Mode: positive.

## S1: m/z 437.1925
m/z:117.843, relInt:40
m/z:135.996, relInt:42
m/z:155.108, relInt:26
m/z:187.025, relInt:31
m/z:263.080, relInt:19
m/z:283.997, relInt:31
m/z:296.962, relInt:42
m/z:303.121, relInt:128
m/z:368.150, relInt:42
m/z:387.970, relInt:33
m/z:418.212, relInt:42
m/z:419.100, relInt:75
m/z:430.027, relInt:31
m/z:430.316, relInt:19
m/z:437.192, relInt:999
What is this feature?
Ion formula probably C24H30NaO6+. This ion alone may not settle the call. Eluted at 311 s.

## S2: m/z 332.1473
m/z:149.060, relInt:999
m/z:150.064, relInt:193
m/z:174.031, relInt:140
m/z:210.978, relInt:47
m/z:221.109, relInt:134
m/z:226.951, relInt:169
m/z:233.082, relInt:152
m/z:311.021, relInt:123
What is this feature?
Composition C18H22NO5+; not identified further. This scan alone may not settle the call. Eluted at 225 s.
Annotated peaks: 233.082 C13H13O4+ (loss of C5H9NO); 149.060 C9H9O2+
Chance of each structure for C18H18O5 [M+NH4]+: Diethylene glycol dibenzoate, O=C(OCCOCCOC(=O)c1ccccc1)c1ccccc1: 30%; something else: 70%

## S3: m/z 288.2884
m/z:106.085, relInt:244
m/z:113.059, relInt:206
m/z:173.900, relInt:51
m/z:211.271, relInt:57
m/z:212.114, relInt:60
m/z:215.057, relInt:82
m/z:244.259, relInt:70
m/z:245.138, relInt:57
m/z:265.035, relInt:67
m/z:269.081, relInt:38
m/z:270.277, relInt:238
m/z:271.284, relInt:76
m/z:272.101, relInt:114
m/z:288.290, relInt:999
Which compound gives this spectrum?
Ion formula probably C17H38NO2+. Eluted at 298 s.

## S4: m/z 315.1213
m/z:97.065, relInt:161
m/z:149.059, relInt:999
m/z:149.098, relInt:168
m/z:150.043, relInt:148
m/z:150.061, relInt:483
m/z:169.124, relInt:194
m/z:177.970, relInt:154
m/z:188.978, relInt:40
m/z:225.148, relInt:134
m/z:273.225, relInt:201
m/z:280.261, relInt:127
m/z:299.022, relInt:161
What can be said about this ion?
Ion formula probably C16H20NaO5+. This scan alone may not settle the call. Eluted at 290 s.
Annotated peaks: 169.124 C10H17O2+; 97.065 C6H9O+
Chance of each structure for C16H20O5 [M+Na]+: 2-[2-(2-prop-2-ynoxyethoxy)ethoxy]ethyl benzoate, C#CCOCCOCCOCCOC(=O)c1ccccc1: 27%; something else: 73%

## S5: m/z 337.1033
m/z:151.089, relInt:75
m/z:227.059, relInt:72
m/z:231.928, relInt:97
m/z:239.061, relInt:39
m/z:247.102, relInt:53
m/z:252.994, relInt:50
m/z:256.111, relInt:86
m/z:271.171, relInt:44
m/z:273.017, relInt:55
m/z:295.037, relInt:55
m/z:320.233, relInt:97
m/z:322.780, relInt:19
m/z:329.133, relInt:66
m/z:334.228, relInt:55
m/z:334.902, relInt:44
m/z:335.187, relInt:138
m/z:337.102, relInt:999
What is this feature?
Ion formula probably C18H18NaO5+. This ion alone may not settle the call. Eluted at 245 s.

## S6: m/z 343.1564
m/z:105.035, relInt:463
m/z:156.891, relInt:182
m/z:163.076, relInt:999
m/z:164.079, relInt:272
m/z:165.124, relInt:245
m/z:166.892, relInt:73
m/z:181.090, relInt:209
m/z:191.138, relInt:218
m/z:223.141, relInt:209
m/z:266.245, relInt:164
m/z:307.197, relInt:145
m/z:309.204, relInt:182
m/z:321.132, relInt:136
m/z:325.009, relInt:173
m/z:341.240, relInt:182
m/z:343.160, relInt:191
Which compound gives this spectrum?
Tentatively Di(propylene glycol) dibenzoate, CC(COCC(C)OC(=O)c1ccccc1)OC(=O)c1ccccc1 (C20H22O5, [M+H]+). Much of the strong signal is not assigned to this ion. Eluted at 300 s.

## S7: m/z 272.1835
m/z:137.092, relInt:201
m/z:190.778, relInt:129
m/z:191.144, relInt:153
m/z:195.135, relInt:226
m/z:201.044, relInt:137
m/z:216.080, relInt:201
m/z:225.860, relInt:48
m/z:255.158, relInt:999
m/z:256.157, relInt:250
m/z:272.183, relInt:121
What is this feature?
Composition C14H26NO4+; not identified further. This scan alone may not settle the call. Eluted at 269 s.
Annotated peaks: 272.183 C14H26NO4+ (precursor); 256.157 C13H22NO4+ (loss of CH4); 255.158 C14H23O4+ (loss of NH3); 191.144 C13H19O+ (loss of CH7NO3)

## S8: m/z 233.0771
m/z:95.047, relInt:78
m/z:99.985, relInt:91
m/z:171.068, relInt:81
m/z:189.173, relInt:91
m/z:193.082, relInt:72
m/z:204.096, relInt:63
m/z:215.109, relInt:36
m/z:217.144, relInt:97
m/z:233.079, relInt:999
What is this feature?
Ion formula probably C11H14NaO4+. This scan alone may not settle the call. Eluted at 252 s.

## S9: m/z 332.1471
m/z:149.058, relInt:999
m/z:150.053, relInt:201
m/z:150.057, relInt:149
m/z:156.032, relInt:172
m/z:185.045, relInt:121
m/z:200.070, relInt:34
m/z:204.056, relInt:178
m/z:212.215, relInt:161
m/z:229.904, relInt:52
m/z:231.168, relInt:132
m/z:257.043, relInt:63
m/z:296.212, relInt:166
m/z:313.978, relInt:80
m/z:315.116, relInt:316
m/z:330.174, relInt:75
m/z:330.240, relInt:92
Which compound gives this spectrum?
[M+NH4]+ of C18H18O5, probably Diethylene glycol dibenzoate, O=C(OCCOCCOC(=O)c1ccccc1)c1ccccc1. This scan alone may not settle the call. Eluted at 255 s.
Annotated peaks: 185.045 C8H9O5+; 149.058 C9H9O2+ (piece *CCOC(=O)c1ccccc1)
Chance of each structure for C18H18O5 [M+NH4]+: Diethylene glycol dibenzoate, O=C(OCCOCCOC(=O)c1ccccc1)c1ccccc1: 72%; something else: 28%

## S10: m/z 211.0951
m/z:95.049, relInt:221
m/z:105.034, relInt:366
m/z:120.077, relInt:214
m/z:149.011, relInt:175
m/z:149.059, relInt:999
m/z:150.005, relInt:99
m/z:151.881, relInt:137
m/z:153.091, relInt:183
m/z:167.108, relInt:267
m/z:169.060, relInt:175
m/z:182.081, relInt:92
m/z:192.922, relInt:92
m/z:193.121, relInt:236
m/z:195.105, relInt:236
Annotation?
Candidate ion formulas, none certain: C11H15O4+, score 0.45. Eluted at 259 s.

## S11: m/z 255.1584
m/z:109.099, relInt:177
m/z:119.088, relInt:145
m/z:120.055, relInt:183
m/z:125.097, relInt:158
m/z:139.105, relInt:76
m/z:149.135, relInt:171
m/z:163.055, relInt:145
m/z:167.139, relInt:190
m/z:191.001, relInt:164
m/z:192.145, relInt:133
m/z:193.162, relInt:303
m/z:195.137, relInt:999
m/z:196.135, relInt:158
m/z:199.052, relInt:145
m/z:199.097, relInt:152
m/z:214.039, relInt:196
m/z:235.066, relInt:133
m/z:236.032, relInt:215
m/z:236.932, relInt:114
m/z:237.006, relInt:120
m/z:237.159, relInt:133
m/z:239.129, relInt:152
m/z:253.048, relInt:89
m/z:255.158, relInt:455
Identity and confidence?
Ion formula probably C14H23O4+. This scan alone may not settle the call. Much of the strong signal is not assigned to this ion. Eluted at 268 s.

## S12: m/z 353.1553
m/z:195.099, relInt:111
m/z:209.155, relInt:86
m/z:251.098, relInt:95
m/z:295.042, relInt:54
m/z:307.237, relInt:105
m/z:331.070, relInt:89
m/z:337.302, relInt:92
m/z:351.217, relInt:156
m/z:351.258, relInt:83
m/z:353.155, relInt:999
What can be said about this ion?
Ion formula probably C16H26NaO7+. This ion alone may not settle the call. Eluted at 276 s.

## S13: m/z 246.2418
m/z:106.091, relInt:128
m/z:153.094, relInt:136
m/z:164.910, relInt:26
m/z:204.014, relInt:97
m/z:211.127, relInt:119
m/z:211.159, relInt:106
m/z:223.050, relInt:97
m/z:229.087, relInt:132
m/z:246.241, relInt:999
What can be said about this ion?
Ion formula probably C14H32NO2+. This scan alone may not settle the call. Eluted at 242 s.

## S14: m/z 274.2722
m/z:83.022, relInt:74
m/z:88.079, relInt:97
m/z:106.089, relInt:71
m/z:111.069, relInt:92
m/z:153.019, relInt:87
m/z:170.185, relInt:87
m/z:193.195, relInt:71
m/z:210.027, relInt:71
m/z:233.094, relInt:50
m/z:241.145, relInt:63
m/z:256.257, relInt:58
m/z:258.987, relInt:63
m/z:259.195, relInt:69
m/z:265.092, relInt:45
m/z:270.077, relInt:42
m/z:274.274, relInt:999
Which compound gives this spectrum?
Ion formula probably C16H36NO2+. This scan alone may not settle the call. Eluted at 282 s.

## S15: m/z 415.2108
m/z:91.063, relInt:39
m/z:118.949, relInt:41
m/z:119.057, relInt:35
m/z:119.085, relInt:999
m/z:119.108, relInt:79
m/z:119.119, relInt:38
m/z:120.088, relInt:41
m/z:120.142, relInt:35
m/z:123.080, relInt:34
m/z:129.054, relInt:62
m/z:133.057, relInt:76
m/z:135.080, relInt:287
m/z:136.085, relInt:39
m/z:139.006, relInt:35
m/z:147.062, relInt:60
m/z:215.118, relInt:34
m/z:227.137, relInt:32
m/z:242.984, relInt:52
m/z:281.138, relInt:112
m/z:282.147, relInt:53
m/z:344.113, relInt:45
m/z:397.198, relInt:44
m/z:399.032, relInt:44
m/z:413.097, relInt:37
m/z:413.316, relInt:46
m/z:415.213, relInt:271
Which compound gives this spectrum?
Ion formula probably C24H31O6+. Eluted at 312 s.
Annotated peaks: 415.213 C24H31O6+ (precursor); 397.198 C24H29O5+ (loss of H2O); 281.138 C15H21O5+; 135.080 C9H11O+; 129.054 C6H9O3+; 119.108 C6H15O2+; 119.085 C9H11+

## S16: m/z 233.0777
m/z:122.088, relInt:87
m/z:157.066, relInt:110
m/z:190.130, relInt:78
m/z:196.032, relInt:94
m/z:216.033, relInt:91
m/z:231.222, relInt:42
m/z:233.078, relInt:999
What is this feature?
Ion formula probably C11H14NaO4+. This scan alone may not settle the call. Eluted at 288 s.

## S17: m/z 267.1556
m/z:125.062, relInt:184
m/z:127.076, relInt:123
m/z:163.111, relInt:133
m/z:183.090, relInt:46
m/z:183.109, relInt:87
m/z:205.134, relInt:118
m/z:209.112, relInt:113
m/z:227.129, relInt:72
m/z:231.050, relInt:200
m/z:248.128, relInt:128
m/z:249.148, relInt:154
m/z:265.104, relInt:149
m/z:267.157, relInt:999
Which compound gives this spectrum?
Ion formula probably C15H23O4+. This scan alone may not settle the call. Eluted at 262 s.

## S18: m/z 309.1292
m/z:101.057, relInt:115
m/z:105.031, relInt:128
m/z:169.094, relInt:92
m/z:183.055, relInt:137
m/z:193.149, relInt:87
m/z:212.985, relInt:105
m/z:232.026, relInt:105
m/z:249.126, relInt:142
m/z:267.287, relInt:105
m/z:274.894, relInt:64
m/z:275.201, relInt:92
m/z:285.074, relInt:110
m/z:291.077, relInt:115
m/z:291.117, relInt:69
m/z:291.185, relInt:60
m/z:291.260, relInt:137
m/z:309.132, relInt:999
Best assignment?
Ion formula probably C14H22NaO6+. This ion alone may not settle the call. Eluted at 276 s.

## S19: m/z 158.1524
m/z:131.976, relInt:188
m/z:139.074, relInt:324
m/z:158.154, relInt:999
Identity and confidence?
Ion formula probably C9H20NO+. This scan alone may not settle the call. Eluted at 260 s.

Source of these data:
Instrument: maXis
Sample: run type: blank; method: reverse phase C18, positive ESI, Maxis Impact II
Title: Lululemon clothes study
